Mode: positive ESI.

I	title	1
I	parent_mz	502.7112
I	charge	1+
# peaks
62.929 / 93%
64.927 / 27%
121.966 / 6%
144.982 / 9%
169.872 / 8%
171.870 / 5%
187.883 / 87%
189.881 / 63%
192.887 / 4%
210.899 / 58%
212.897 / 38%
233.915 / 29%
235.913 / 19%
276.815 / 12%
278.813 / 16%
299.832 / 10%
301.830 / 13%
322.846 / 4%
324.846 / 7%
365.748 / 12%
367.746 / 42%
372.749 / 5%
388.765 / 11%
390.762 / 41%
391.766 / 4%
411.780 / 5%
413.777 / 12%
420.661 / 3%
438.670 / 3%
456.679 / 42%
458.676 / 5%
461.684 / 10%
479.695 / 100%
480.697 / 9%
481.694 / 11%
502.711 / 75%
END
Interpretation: Reads as inorganic or metal-containing ion. It comes off at 1.1 min. CE 53.

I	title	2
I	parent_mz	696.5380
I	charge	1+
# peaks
55.054 / 12% C4H7+
82.065 / 3%
83.049 / 2%
83.086 / 5% C6H11+
92.059 / 3%
98.097 / 1%
100.076 / 2%
100.112 / 30% C6H14N+
101.116 / 1%
111.044 / 5% C6H7O2+
127.087 / 1%
128.070 / 3%
139.086 / 3%
140.071 / 2%
169.876 / 1%
182.154 / 6% C11H20NO+
209.165 / 27% C12H21N2O+
210.149 / 32% C12H20NO2+
211.152 / 3%
226.191 / 5% C12H24N3O+
227.175 / 3%
228.159 / 4%
309.253 / 2%
326.280 / 6%
335.245 / 1%
336.228 / 6% C18H30N3O3+
343.306 / 2%
435.334 / 2%
436.326 / 1%
452.359 / 3%
453.348 / 2%
552.449 / 2%
661.501 / 5% C36H65N6O5+ loss of H2O + NH3
679.511 / 100% C36H67N6O6+ loss of NH3
680.514 / 40%
681.516 / 1%
END
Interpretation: Tentatively O=C1CCCCC(=O)NCCCCCCNC(=O)CCCCC(=O)NCCCCCCNC(=O)CCCCC(=O)NCCCCCCN1 or a related isomer (C36H66N6O6, [M+NH4]+). It comes off at 1.1 min. CE 53.
Chance of each structure for C36H66N6O6 [M+NH4]+: O=C1CCCCC(=O)NCCCCCCNC(=O)CCCCC(=O)NCCCCCCNC(=O)CCCCC(=O)NCCCCCCN1 (36%); not listed (64%)

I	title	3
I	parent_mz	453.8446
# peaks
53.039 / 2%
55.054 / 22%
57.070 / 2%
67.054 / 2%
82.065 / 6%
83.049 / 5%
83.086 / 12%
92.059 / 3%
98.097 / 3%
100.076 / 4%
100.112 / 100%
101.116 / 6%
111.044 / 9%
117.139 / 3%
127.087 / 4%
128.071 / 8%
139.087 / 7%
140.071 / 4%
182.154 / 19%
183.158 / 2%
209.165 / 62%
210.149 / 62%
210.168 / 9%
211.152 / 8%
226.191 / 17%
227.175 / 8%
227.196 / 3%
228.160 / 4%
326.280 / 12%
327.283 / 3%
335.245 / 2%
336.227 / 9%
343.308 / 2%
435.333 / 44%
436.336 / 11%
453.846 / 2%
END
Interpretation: Small ions: 139.087 C7H11N2O+, 128.071 C6H10NO2+, 111.044 C6H7O2+, 100.112 C6H14N+, 83.086 C6H11+, 83.049 C5H7O+, 82.065 C5H8N+, 55.054 C4H7+. The spectrum may be mixed. It comes off at 1.1 min. CE 53.

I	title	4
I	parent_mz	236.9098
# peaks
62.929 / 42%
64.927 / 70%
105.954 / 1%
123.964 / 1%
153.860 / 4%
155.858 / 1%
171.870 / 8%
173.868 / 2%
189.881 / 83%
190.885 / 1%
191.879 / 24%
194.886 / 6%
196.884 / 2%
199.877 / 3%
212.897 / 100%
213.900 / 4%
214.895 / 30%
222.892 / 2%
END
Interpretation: Reads as inorganic or metal-containing ion. The spectrum may be mixed. It comes off at 1.1 min. CE 53.

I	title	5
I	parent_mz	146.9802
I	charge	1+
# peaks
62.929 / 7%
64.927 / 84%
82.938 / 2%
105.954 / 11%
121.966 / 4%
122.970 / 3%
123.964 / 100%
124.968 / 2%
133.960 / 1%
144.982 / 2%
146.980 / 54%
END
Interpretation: Reads as inorganic or metal-containing ion. It comes off at 1.1 min. CE 53.

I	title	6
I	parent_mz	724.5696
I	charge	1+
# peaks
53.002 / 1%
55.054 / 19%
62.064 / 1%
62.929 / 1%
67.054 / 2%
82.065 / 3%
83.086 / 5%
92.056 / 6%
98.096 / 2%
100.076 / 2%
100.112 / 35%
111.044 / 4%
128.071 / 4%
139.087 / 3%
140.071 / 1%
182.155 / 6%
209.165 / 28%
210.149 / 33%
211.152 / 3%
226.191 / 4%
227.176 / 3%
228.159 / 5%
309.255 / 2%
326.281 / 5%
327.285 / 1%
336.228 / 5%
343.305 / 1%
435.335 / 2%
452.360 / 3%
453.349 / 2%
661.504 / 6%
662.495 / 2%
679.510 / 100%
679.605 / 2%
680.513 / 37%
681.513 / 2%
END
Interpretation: Small ions: 100.112 C6H14N+, 83.086 C6H11+, 55.054 C4H7+. It comes off at 1.1 min. CE 53.

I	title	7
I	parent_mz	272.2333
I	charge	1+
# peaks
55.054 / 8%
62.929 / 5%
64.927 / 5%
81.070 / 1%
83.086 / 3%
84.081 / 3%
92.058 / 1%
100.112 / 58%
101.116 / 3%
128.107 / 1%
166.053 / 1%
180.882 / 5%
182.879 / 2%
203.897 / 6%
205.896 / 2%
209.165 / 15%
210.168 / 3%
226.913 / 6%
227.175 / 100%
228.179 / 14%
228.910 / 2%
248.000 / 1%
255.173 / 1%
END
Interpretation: Precursor loses C2H7N to 227.175. Ranked ion formulas (unconfirmed): C14H30N3O2+ 0.63. If right, neutral C14H29N3O2, [M+H]+. If C14H30N3O2+: peaks explained: 227.175 C12H23N2O2+, 209.165 C12H21N2O+, 100.112 C6H14N+, 55.054 C4H7+. It comes off at 1.2 min. CE 53.

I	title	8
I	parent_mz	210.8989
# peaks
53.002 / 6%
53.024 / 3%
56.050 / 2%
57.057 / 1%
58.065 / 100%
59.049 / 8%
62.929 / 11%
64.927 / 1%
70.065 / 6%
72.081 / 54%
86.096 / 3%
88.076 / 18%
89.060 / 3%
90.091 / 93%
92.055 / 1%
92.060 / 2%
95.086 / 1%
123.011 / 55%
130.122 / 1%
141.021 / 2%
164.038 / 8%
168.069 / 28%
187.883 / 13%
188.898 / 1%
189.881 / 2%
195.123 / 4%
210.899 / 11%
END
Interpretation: Not annotated. It comes off at 1.1 min. CE 53.

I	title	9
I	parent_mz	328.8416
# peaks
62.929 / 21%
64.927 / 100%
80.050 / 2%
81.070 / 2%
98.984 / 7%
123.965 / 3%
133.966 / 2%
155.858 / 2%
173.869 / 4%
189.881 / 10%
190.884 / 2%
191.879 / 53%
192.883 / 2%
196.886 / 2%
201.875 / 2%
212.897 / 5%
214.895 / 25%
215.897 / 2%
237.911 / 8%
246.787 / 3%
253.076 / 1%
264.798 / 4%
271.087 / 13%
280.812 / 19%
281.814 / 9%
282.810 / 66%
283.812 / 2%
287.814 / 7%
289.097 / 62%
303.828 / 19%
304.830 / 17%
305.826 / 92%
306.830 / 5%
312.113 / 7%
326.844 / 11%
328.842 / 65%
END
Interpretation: Reads as inorganic or metal-containing ion. It comes off at 1.1 min. CE 53.

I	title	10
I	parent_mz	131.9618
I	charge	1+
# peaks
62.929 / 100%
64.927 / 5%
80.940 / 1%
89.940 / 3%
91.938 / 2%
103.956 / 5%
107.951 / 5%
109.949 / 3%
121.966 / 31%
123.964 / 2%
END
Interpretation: Reads as inorganic or metal-containing ion. It comes off at 1.2 min. CE 53.

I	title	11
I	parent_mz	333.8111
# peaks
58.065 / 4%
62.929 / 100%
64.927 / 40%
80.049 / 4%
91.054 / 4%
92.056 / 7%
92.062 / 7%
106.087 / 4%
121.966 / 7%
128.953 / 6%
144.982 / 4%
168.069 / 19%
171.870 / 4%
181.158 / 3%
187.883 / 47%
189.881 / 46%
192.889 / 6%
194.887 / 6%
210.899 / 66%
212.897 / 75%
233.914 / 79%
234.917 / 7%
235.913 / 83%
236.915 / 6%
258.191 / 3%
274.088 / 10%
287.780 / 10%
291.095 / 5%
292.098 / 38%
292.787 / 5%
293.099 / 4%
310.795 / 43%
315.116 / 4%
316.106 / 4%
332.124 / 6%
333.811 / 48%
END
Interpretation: Reads as inorganic or metal-containing ion. It comes off at 1.2 min. CE 53.

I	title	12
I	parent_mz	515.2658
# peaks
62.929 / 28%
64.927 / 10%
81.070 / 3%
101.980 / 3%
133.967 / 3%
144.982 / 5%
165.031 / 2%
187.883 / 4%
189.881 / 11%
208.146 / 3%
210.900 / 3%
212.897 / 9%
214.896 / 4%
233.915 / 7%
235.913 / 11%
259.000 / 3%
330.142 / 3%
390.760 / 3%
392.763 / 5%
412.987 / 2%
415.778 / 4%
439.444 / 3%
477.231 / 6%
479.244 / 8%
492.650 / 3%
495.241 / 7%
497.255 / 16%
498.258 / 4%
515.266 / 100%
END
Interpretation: Precursor loses 2 H2O to 479.244. Small ions: 81.070 C6H9+. It comes off at 1.2 min. CE 53.

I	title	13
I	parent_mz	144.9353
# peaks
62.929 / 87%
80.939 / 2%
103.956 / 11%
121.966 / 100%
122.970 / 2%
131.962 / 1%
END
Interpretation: Reads as inorganic or metal-containing ion. The spectrum may be mixed. It comes off at 1.1 min. CE 53.

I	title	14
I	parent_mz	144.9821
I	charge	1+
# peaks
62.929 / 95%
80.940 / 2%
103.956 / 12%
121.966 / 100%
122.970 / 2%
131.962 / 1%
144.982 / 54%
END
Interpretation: Reads as inorganic or metal-containing ion. It comes off at 1.1 min. CE 53.

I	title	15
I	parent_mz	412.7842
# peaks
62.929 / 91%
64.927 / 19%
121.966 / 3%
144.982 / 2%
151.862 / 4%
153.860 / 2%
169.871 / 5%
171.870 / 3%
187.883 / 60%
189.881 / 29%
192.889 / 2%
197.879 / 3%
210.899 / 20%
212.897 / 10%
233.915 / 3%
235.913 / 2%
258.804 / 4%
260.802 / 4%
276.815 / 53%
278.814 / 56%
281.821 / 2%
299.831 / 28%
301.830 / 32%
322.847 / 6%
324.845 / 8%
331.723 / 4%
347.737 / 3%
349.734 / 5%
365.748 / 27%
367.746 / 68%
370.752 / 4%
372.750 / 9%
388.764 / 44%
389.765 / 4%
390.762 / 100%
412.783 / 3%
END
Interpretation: Reads as inorganic or metal-containing ion. It comes off at 1.2 min. CE 53.

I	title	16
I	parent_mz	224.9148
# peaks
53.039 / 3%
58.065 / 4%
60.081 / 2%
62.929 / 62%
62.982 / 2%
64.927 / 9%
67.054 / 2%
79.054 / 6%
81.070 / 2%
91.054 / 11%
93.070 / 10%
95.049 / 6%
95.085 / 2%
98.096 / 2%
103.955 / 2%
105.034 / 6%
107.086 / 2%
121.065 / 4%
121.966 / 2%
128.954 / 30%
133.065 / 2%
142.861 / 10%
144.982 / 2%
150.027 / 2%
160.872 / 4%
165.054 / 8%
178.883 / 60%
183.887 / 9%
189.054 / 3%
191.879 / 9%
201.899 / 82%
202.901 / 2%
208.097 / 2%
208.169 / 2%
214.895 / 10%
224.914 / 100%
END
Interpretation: Reads as inorganic or metal-containing ion. It comes off at 1.2 min. CE 53.

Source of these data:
Instrument: Thermo Q Exactive Orbitrap
Run type: pooled QC
Method: MS/MS positive mode
This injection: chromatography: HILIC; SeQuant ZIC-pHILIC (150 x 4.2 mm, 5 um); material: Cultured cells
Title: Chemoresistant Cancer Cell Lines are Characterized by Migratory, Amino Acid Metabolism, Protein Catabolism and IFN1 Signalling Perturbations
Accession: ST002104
